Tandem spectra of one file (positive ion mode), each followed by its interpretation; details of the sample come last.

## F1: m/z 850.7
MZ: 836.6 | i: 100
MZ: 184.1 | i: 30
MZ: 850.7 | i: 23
Likely the lipid PC O-42:5 (C50H92NO7P, [M+H]+). Estimated probability 0.72. RT = 2.1 min

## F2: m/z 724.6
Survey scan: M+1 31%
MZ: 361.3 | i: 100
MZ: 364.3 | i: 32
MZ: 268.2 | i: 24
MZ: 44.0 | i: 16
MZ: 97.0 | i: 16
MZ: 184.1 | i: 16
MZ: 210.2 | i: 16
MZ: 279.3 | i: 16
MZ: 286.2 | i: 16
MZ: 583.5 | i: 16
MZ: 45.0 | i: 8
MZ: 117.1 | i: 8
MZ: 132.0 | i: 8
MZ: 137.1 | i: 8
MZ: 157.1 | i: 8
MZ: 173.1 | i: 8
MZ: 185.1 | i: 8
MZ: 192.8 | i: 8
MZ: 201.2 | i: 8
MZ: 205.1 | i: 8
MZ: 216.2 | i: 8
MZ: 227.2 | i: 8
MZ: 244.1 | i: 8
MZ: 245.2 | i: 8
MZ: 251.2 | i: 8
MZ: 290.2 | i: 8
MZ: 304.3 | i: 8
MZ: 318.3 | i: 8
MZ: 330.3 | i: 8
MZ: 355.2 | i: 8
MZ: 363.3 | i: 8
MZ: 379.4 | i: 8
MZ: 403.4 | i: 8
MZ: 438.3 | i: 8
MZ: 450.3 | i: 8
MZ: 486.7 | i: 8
Ion formula probably C40H80NNaO6P+. Another ion of the same compound would help confirm this. Estimated probability 0.77. RT = 2.1 min

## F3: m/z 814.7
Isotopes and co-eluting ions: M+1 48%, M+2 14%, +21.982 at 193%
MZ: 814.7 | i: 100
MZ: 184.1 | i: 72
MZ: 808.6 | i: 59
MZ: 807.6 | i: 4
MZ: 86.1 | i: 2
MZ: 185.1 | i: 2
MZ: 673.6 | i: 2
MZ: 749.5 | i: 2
Ion formula probably C47H93NO7P+. RT = 2.1 min

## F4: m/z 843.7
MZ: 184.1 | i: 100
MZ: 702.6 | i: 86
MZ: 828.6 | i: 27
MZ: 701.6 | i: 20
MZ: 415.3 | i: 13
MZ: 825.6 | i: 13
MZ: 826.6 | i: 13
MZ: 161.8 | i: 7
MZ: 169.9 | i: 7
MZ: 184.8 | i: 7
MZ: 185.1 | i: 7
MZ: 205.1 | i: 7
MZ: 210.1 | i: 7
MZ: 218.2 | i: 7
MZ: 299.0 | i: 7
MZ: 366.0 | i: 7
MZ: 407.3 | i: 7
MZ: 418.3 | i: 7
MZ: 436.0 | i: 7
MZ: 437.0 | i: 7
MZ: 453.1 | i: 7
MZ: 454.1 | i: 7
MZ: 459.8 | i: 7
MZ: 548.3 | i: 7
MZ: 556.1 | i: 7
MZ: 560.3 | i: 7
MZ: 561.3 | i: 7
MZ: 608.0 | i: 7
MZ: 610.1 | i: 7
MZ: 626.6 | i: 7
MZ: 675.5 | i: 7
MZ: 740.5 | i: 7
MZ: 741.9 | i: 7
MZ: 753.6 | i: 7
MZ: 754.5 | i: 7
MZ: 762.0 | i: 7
Ion formula probably C47H92N2O8P+. RT = 2.1 min

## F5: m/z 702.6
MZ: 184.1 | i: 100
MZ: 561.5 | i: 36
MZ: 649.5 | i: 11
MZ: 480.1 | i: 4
Ion formula probably C40H81NO6P+. Estimated probability 0.78. RT = 2.1 min

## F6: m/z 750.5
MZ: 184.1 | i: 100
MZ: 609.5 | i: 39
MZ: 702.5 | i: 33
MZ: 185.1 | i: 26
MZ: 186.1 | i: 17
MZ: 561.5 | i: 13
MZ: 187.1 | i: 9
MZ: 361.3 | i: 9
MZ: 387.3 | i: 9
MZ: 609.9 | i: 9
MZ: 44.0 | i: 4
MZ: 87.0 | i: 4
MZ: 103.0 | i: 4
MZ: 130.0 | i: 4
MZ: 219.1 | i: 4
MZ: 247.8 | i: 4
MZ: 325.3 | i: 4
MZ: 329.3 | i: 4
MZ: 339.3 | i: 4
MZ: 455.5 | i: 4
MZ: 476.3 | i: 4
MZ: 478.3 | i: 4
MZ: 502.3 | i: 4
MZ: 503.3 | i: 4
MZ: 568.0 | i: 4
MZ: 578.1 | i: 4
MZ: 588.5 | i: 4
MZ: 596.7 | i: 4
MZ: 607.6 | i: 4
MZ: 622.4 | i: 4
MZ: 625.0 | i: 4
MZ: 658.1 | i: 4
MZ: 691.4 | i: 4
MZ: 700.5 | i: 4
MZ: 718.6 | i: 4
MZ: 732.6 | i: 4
Ion formula probably C43H77NO7P+. RT = 2.1 min

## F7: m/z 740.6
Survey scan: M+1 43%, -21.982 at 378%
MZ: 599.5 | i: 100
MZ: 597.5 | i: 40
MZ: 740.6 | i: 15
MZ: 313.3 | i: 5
Likely the lipid PC O-32:1 (C40H80NO7P, [M+Na]+). Another ion of the same compound would help confirm this. Estimated probability 0.79. RT = 2.2 min

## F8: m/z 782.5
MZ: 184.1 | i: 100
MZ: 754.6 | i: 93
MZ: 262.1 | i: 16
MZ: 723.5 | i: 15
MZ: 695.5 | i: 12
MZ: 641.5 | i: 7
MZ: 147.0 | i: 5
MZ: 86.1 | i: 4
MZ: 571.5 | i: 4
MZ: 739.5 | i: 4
Ion formula probably C43H77NO9P+. RT = 2.2 min

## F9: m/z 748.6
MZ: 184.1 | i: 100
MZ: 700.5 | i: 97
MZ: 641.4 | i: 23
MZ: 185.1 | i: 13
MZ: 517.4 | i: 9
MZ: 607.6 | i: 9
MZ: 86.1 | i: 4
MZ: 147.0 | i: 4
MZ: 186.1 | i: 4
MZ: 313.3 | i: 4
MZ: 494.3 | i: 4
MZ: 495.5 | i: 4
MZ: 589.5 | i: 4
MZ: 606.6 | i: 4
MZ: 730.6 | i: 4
Tentatively the lipid PC 33:0 (C41H82NO8P, [M+H]+). Estimated probability 0.57. RT = 2.2 min

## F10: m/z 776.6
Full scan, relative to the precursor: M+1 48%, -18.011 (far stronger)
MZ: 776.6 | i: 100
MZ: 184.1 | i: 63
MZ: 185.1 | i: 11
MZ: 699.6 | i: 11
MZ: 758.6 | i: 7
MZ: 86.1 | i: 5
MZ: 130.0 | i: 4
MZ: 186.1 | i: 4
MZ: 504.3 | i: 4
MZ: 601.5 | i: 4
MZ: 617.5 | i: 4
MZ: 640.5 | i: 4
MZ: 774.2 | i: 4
C43H87NO8P+; most likely C43H86NO8P as [M+H]+. No structure assigned. Estimated probability 0.74. RT = 2.2 min

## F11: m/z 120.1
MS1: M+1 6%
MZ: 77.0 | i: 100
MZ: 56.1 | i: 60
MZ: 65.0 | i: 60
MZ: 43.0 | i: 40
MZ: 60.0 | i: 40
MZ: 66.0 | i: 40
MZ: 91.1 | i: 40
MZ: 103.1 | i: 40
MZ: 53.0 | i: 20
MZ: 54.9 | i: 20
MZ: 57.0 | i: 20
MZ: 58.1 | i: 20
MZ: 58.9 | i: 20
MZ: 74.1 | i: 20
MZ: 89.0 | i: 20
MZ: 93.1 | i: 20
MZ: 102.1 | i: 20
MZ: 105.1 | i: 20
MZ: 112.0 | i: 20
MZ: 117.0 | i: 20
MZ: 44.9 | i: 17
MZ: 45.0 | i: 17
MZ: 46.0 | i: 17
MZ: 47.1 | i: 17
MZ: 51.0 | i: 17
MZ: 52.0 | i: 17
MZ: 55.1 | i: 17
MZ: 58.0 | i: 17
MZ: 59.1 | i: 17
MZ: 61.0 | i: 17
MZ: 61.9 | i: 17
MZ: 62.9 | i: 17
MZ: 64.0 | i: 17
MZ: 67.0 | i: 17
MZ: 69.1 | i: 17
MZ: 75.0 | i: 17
Ion formula probably C5H14NS+. The call may need more than this one scan. RT = 2.4 min

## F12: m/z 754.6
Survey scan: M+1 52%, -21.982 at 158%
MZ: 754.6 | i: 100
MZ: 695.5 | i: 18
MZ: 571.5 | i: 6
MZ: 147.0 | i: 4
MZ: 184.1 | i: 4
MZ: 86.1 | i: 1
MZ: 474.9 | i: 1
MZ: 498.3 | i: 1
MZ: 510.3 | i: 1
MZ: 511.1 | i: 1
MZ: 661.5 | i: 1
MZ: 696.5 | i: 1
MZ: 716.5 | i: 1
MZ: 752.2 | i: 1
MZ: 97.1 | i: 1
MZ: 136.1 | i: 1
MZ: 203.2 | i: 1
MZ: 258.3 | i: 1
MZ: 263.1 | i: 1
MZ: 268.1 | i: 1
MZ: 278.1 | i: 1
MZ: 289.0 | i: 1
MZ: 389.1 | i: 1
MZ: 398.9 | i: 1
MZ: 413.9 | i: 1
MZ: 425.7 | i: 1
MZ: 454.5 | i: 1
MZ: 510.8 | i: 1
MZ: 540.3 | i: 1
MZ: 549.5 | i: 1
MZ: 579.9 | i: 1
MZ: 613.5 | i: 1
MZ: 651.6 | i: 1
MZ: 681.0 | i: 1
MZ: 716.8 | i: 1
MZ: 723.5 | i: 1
Tentatively the lipid PC O-33:1 (C41H82NO7P, [M+Na]+). This scan alone may not settle the call. Estimated probability 0.69. RT = 2.5 min

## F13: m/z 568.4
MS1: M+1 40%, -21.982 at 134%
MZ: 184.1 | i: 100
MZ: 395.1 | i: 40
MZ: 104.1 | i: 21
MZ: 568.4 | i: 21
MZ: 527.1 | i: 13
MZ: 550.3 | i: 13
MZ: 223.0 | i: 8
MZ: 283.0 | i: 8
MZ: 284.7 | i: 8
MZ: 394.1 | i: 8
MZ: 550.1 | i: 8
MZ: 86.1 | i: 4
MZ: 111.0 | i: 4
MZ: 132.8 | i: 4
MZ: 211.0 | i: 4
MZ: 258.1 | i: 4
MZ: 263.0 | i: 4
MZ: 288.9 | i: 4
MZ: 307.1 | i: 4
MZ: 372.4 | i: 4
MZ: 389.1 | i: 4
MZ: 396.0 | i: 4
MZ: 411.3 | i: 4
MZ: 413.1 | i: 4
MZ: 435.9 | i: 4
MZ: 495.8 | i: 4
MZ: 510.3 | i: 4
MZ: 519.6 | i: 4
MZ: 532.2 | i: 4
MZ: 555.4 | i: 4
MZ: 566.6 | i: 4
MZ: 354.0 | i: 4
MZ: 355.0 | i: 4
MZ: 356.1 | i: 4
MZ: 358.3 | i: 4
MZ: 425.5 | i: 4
C27H55NO9P+; most likely C27H54NO9P as [M+H]+. No structure assigned. Likely class: Glycerophospholipids. This scan alone may not settle the call. Estimated probability 0.75. RT = 2.6 min

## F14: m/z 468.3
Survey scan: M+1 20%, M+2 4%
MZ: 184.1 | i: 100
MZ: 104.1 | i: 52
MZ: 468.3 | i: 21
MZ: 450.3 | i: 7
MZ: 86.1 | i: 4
Ion formula probably C23H51NO4PS+. This scan alone may not settle the call. Estimated probability 0.72. RT = 2.9 min.
Structure candidates, most likely first: CCCCCCCCCCCCCCCCSCCOP(=O)([O-])OCC[N+](C)(C)C as [M+H]+: 11%; CCCCCCCCCCCCCCCSCCCOP(=O)(O)OCC[N+](C)(C)C as [M+H]+: 3%; something else: 86%

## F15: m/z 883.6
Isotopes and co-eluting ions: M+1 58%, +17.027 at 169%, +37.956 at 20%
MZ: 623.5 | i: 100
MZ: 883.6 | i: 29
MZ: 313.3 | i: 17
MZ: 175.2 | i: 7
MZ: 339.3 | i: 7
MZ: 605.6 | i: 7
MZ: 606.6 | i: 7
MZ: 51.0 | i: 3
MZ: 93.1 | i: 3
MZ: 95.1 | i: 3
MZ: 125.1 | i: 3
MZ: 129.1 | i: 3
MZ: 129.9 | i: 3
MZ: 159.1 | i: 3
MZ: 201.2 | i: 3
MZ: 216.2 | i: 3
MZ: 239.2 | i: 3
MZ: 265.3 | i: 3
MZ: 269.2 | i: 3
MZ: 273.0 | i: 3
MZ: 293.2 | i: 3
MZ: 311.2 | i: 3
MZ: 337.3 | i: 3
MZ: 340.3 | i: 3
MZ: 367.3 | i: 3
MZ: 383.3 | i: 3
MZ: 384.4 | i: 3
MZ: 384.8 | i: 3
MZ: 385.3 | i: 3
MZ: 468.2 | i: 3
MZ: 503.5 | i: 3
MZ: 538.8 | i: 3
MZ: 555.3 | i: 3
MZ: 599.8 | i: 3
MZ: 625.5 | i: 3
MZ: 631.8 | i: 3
Tentatively the lipid PI 39:4 (C48H85O13P, [M+H-H2O]+). Estimated probability 0.57. RT = 2.9 min

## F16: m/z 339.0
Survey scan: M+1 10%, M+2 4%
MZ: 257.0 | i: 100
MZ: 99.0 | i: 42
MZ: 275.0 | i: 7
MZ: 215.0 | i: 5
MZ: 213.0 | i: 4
Reads as inorganic or metal-containing ion. Estimated probability 0.80. RT = 3.1 min

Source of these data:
Mass spectrometer: ABI Sciex 6600 TripleTOF
Preparation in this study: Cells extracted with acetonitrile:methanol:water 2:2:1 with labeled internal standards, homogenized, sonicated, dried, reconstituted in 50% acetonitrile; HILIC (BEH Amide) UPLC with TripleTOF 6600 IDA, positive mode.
Run type: pooled QC
Run details: sample source: MCF-7 cell; material: Breast cancer cells; treatment: quality control; chromatography: Reversed phase; ACQUITY UPLC BEH Amide (100 x 2.1mm,1.7um)
Study: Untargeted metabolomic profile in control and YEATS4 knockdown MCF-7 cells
